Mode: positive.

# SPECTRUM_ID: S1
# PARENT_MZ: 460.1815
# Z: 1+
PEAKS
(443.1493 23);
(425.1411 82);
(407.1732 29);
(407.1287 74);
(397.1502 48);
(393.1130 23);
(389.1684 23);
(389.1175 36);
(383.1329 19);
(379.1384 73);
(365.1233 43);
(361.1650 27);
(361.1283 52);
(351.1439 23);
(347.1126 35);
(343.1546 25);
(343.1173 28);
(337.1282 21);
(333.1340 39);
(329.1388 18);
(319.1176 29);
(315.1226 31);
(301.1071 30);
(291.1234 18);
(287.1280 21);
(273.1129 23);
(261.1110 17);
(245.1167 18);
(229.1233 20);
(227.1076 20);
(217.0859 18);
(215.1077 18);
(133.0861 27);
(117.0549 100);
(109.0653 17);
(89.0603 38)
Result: Best ion formula, uncertain: C20H30NO11+. RT = 4.5 min.
Peaks: m/z 89.0603 C4H9O2+ | m/z 109.0653 C7H9O+ | m/z 117.0549 C5H9O3+ | m/z 133.0861 C6H13O3+ | m/z 215.1077 C14H15O2+ | m/z 217.0859 C13H13O3+ | m/z 227.1076 C15H15O2+ | m/z 229.1233 C15H17O2+ | m/z 287.1280 C17H19O4+ | m/z 291.1234 C16H19O5+ | m/z 301.1071 C17H17O5+ | m/z 315.1226 C18H19O5+ | m/z 319.1176 C17H19O6+ | m/z 329.1388 C19H21O5+ | m/z 333.1340 C18H21O6+ | m/z 337.1282 C17H21O7+ | m/z 347.1126 C18H19O7+ | m/z 351.1439 C18H23O7+ | m/z 361.1283 C19H21O7+ | m/z 365.1233 C18H21O8+ | m/z 389.1684 C17H27NO9+• | m/z 397.1502 C19H25O9+

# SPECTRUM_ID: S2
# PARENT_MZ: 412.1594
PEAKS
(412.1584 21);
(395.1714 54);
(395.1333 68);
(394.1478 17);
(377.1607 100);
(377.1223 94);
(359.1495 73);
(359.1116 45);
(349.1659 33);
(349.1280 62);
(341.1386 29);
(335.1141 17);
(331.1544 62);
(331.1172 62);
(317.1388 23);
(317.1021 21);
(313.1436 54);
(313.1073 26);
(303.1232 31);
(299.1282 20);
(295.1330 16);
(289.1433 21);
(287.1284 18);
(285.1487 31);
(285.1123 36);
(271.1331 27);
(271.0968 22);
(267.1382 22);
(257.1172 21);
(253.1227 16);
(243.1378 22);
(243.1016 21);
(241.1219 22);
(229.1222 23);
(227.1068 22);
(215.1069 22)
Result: Ion C19H26NO9+, likely [M+NH4]+ of C19H22O9; structure open. RT = 4.6 min

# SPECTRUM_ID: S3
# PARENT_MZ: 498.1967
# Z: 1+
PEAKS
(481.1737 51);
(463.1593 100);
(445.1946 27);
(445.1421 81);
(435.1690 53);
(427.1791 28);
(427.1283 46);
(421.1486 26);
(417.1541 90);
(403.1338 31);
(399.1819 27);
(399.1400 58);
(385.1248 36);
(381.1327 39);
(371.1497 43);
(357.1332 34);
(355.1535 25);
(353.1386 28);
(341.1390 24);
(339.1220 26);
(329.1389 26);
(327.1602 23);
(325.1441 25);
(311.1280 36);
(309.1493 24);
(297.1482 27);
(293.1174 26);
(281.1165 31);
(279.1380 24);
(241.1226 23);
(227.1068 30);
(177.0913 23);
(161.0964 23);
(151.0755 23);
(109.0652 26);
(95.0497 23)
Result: The ion is C23H32NO11+. RT = 4.6 min

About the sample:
Source given for the study: environmental samples
Acquired on: Q Exactive
Preparation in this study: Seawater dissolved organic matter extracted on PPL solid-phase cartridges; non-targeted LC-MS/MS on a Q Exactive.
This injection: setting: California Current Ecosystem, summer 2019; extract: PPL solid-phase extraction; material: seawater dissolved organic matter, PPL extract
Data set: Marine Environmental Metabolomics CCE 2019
